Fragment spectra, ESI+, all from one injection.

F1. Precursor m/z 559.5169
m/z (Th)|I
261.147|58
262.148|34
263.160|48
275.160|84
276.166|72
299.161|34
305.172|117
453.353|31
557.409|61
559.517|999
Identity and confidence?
The ion is C34H68N2NaO2+. Another ion of the same compound would help confirm this. Eluted at 521 s.

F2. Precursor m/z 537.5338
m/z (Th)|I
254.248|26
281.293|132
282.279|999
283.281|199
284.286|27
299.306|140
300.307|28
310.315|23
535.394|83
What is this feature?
Tentatively N-[2-(hexadecanoylamino)ethyl]hexadecanamide, CCCCCCCCCCCCCCCC(=O)NCCNC(=O)CCCCCCCCCCCCCCC or a related isomer (C34H68N2O2, [M+H]+). Eluted at 521 s.
Peak assignments: 281.293 = C18H37N2+; 282.279 = C18H36NO+; 299.306 = C18H39N2O+
Chance of each structure for C34H68N2O2 [M+H]+: N-[2-(hexadecanoylamino)ethyl]hexadecanamide, CCCCCCCCCCCCCCCC(=O)NCCNC(=O)CCCCCCCCCCCCCCC 0.67; none of these 0.33

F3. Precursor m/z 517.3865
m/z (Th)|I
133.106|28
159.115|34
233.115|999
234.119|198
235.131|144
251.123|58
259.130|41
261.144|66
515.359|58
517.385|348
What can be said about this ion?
Tentative composition C30H54NaO5+. Another ion of the same compound would help confirm this. Eluted at 521 s.
Peak assignments: 233.115 = C12H18NaO3+; 235.131 = C12H20NaO3+; 259.130 = C14H20NaO3+; 517.385 = C30H54NaO5+ (precursor)

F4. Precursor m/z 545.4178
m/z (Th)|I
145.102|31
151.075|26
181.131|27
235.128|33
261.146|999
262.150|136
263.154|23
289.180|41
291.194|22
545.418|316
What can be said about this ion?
C32H58NaO5+; most likely C32H58O5 as [M+Na]+. No structure assigned. Eluted at 527 s.
Peak assignments: 261.146 = C14H22NaO3+; 289.180 = C18H25O3+; 545.418 = C32H58NaO5+ (precursor)
Chance of each structure for C32H58O5 [M+Na]+: CCCCCCCCCCCCCCCCCC(=O)OC1CCC(C)C23OC(C)C(CC(O)C12C)C3O (in silico) 0.04; CCCCCCCCCCCCCCCCCC(=O)OC1CCC(O)C2CC(=O)OC(C)CCCCC12 (in silico) 0.03; CCCCCCCCCCCCCCCCCOC1OC2OC3(C)CCC4C(C)CCC(C1C)C24OO3 (in silico) 0.03; none of these 0.90

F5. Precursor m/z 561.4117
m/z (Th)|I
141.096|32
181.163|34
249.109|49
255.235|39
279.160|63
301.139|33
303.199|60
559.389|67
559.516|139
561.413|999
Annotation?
Tentative composition C32H58NaO6+. Another ion of the same compound would help confirm this. Eluted at 531 s.

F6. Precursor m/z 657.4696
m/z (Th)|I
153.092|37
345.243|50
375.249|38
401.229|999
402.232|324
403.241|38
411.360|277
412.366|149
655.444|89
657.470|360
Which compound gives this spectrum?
C38H66NaO7+; most likely C38H66O7 as [M+Na]+. No structure assigned. This scan alone may not settle the call. Eluted at 538 s.
Peak assignments: 345.243 = C22H33O3+; 401.229 = C22H34NaO5+; 657.470 = C38H66NaO7+ (precursor)

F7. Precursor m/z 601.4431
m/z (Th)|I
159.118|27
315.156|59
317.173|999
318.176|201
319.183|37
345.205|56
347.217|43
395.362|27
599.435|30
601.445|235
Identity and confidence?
Tentative composition C37H61O6+. This scan alone may not settle the call. Eluted at 539 s.

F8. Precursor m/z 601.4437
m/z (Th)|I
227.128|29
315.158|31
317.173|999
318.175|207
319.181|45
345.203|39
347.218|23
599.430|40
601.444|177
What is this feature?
Tentative composition C37H61O6+. This scan alone may not settle the call. Eluted at 540 s.
Peak assignments: 317.173 = C19H25O4+; 601.444 = C37H61O6+ (precursor)

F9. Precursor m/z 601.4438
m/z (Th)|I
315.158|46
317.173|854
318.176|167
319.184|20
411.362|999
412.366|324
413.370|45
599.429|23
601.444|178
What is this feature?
Tentative composition C37H61O6+. This scan alone may not settle the call. Eluted at 543 s.

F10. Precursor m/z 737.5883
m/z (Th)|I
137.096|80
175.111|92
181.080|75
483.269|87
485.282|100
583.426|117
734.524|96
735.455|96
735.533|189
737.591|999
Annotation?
Small ions: 137.096 C9H13O+. Formula: undetermined. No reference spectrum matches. Eluted at 547 s.

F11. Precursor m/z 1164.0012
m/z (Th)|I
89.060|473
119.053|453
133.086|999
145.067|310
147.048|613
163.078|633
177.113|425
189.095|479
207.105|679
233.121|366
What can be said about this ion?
Small ions: 89.060 C4H9O2+. Commonly read as 89.060 (polyethylene glycol unit), though other structures fit. Formula: undetermined. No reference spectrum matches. Eluted at 549 s.

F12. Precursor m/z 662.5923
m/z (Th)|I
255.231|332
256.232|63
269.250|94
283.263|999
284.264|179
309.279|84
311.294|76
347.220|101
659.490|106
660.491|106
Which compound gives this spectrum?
Tentatively CCCCCCCCCCCCCCCC(=O)OCCOCCOCCOCCOCCOCCCCCCCCCCCC or a related isomer (C38H76O7, [M+NH4]+). Eluted at 551 s.
Peak assignments: 255.231 = C16H31O2+; 283.263 = C18H35O2+; 309.279 = C20H37O2+; 311.294 = C20H39O2+

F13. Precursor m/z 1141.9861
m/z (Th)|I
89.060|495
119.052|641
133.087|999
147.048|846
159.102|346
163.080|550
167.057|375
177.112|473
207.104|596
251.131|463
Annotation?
Small ions: 159.102 C8H15O3+, 133.087 C6H13O3+, 89.060 C4H9O2+. Commonly read as 133.087 (polyethylene glycol unit), 89.060 (polyethylene glycol unit), though other structures fit. Formula: undetermined. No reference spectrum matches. Eluted at 555 s.

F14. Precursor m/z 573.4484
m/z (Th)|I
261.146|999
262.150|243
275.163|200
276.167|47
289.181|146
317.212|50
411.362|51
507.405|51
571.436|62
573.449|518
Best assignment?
Tentative composition C36H61O5+. This scan alone may not settle the call. Eluted at 556 s.

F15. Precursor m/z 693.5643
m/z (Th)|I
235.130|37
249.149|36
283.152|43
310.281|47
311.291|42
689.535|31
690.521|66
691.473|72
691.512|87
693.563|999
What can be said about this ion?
Formula: undetermined. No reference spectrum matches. Eluted at 556 s.

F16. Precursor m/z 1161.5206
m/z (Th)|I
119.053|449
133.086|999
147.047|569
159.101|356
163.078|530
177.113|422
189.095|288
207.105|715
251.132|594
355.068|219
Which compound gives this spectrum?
Small ions: 133.086 C6H13O3+. Commonly read as 133.086 (polyethylene glycol unit), though other structures fit. Formula: undetermined. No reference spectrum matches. Eluted at 558 s.

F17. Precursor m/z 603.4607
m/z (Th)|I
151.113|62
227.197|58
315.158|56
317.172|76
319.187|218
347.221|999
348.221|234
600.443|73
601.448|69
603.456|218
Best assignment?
Tentative composition C37H63O6+. This scan alone may not settle the call. Eluted at 559 s.
Peak assignments: 315.158 = C19H23O4+; 347.221 = C21H31O4+; 603.456 = C37H63O6+ (precursor)

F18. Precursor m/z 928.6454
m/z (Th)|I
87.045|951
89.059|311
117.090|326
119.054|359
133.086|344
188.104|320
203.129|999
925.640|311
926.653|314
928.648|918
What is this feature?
Small ions: 89.059 C4H9O2+, 87.045 C4H7O2+. Commonly read as 89.059 (polyethylene glycol unit), though other structures fit. Formula: undetermined. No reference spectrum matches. Eluted at 560 s.

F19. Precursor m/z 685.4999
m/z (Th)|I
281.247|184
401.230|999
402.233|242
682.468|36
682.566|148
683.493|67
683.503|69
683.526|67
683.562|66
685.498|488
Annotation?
Tentative composition C40H70NaO7+. Eluted at 563 s.
Peak assignments: 401.230 = C22H34NaO5+; 685.498 = C40H70NaO7+ (precursor)

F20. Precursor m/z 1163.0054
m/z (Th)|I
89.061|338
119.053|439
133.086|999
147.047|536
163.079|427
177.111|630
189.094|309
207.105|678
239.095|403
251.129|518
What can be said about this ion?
Small ions: 89.061 C4H9O2+. Commonly read as 89.061 (polyethylene glycol unit), though other structures fit. Formula: undetermined. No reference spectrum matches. Eluted at 563 s.

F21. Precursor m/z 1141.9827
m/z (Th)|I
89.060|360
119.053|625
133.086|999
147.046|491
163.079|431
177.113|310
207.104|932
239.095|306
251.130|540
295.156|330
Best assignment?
Small ions: 133.086 C6H13O3+, 89.060 C4H9O2+. Commonly read as 133.086 (polyethylene glycol unit), 89.060 (polyethylene glycol unit), though other structures fit. Formula: undetermined. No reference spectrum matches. Eluted at 564 s.

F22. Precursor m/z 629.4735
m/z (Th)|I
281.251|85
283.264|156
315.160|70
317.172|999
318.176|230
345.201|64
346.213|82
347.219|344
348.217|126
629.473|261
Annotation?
Tentative composition C37H66NaO6+. Another ion of the same compound would help confirm this. Eluted at 566 s.
Peak assignments: 283.264 = C18H35O2+; 317.172 = C17H26NaO4+; 347.219 = C19H32NaO4+; 629.473 = C37H66NaO6+ (precursor)

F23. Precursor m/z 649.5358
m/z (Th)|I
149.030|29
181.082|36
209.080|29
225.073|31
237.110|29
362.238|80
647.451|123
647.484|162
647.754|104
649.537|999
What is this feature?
Formula: undetermined. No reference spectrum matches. Eluted at 567 s.

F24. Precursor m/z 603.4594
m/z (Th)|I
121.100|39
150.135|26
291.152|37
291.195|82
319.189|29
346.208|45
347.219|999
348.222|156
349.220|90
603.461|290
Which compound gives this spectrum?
Tentative composition C37H63O6+. This scan alone may not settle the call. Eluted at 568 s.

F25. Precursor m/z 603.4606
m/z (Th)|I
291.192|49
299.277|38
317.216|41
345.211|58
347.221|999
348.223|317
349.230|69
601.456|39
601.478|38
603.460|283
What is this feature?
Tentative composition C37H63O6+. This scan alone may not settle the call. Eluted at 569 s.
Peak assignments: 347.221 = C21H31O4+; 603.460 = C37H63O6+ (precursor)

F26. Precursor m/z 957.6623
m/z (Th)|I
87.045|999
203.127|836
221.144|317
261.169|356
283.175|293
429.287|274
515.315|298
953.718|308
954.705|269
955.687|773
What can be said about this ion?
Small ions: 87.045 C4H7O2+. Formula: undetermined. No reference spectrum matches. Eluted at 569 s.

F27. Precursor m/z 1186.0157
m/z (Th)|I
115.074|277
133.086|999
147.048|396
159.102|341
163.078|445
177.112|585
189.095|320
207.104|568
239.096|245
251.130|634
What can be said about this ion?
Small ions: 159.102 C8H15O3+, 133.086 C6H13O3+. Commonly read as 133.086 (polyethylene glycol unit), though other structures fit. Formula: undetermined. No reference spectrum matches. Eluted at 570 s.

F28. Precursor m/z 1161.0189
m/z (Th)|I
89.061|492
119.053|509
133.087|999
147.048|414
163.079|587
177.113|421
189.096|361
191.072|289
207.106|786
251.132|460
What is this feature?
Small ions: 133.087 C6H13O3+, 89.061 C4H9O2+. Commonly read as 133.087 (polyethylene glycol unit), 89.061 (polyethylene glycol unit), though other structures fit. Formula: undetermined. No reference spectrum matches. Eluted at 571 s.

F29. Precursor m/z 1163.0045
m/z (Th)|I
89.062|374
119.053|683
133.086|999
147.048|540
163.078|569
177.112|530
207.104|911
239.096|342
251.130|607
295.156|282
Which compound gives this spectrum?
Small ions: 133.086 C6H13O3+. Commonly read as 133.086 (polyethylene glycol unit), though other structures fit. Formula: undetermined. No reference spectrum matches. Eluted at 572 s.

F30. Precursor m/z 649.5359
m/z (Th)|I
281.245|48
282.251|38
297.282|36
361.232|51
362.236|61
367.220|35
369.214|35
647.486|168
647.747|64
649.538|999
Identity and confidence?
Formula: undetermined. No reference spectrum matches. Eluted at 573 s.

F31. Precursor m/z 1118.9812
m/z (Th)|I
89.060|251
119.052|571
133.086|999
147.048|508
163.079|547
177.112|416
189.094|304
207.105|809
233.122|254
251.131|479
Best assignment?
Small ions: 89.060 C4H9O2+. Commonly read as 89.060 (polyethylene glycol unit), though other structures fit. Formula: undetermined. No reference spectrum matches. Eluted at 578 s.

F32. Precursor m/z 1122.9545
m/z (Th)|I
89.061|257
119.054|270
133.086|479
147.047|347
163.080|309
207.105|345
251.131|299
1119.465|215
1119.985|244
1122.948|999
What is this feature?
Small ions: 89.061 C4H9O2+. Commonly read as 89.061 (polyethylene glycol unit), though other structures fit. Formula: undetermined. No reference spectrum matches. Eluted at 580 s.

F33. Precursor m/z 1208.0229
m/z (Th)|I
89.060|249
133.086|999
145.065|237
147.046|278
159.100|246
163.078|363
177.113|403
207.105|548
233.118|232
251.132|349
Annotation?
Small ions: 89.060 C4H9O2+. Commonly read as 89.060 (polyethylene glycol unit), though other structures fit. Formula: undetermined. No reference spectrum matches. Eluted at 584 s.

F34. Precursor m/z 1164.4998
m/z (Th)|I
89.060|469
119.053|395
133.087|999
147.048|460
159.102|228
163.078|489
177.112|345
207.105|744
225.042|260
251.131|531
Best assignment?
Small ions: 159.102 C8H15O3+, 133.087 C6H13O3+, 89.060 C4H9O2+. Commonly read as 133.087 (polyethylene glycol unit), 89.060 (polyethylene glycol unit), though other structures fit. Formula: undetermined. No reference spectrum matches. Eluted at 585 s.

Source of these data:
Organism: Homo sapiens
Acquired on: maXis
Treatment: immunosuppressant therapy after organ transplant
Side: Left
Clinical group: transplant recipients, chronic illness
Material: hand skin swab
Time: lab visit
Extract: methanol 100%
Method: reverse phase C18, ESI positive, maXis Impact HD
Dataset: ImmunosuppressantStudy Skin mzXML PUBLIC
